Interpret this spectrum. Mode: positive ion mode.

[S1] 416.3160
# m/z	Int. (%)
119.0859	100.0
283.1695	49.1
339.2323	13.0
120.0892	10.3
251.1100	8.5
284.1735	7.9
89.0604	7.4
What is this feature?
Ion C26H42NO3+, likely [M+NH4]+ of C26H38O3; structure open. RT 2.9 min.
Peak formulas, by exact mass: 119.0859 = C9H11+; 339.2323 = C23H31O2+ (C3H11NO lost)

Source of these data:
Species: Mus musculus
MS platform: Q Exactive Plus
Material: cells
Strain: Neuro-2a
Treatment: imidacloprid
Project: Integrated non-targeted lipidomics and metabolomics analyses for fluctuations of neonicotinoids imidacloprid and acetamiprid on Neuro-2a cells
